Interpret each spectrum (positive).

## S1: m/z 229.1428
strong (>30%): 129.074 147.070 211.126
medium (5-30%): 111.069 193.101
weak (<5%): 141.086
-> Tentative composition C12H21O4+. This scan alone may not settle the call. Much of the strong signal is not assigned to this ion. Elutes at 424 s.

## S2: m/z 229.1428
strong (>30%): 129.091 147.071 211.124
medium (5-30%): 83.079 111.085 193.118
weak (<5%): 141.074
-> Ion formula C12H21O4+; adduct and structure open. This scan alone may not settle the call. Much of the strong signal is not assigned to this ion. Elutes at 428 s.

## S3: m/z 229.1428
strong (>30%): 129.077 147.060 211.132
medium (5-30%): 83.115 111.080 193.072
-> Tentative composition C12H21O4+. This scan alone may not settle the call. (p = 0.70). Elutes at 420 s.
Fragment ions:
- 111.080 = C7H11O+
- 211.132 = C12H19O3+ (loss of H2O)

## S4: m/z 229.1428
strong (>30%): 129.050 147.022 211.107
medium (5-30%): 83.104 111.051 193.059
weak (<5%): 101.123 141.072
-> Tentative composition C12H21O4+. This scan alone may not settle the call. Much of the strong signal is not assigned to this ion. Elutes at 427 s.

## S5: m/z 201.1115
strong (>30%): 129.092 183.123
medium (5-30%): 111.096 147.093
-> Tentative composition C10H17O4+. This scan alone may not settle the call. Much of the strong signal is not assigned to this ion. Elutes at 425 s.

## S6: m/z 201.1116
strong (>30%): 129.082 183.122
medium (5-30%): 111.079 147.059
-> Tentative composition C10H17O4+. This scan alone may not settle the call. Much of the strong signal is not assigned to this ion. Elutes at 421 s.

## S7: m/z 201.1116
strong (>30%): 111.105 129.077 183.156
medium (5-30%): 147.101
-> Tentative composition C10H17O4+. This scan alone may not settle the call. Much of the strong signal is not assigned to this ion. Elutes at 428 s.

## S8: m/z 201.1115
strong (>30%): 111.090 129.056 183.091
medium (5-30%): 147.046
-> Tentative composition C10H17O4+. This scan alone may not settle the call. Much of the strong signal is not assigned to this ion. Elutes at 420 s.

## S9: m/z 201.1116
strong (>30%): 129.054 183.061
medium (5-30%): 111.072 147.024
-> Tentative composition C10H17O4+. This scan alone may not settle the call. Much of the strong signal is not assigned to this ion. Elutes at 427 s.

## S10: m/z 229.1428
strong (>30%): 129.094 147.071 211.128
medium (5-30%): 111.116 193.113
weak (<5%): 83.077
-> Tentative composition C12H21O4+. Much of the strong signal is not assigned to this ion. Elutes at 423 s.

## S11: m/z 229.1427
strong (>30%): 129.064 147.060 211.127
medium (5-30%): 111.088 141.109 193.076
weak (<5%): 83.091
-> Tentative composition C12H21O4+. This scan alone may not settle the call. Much of the strong signal is not assigned to this ion. Elutes at 425 s.

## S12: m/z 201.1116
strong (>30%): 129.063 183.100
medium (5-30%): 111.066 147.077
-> Tentative composition C10H17O4+. This scan alone may not settle the call. Elutes at 422 s.

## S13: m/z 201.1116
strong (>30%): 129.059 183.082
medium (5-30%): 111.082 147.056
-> Tentative composition C10H17O4+. This scan alone may not settle the call. Much of the strong signal is not assigned to this ion. Elutes at 424 s.

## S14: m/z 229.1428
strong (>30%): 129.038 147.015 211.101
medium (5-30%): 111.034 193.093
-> Tentative composition C12H21O4+. This scan alone may not settle the call. Much of the strong signal is not assigned to this ion. Elutes at 422 s.

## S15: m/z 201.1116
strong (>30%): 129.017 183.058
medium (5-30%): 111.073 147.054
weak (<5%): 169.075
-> Tentative composition C10H17O4+. This scan alone may not settle the call. Much of the strong signal is not assigned to this ion. Elutes at 423 s.

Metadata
Source: Homo sapiens
Mass spectrometer: LTQ Orbitrap Velos (Thermo Scientific)
Material: maternal plasma
Study: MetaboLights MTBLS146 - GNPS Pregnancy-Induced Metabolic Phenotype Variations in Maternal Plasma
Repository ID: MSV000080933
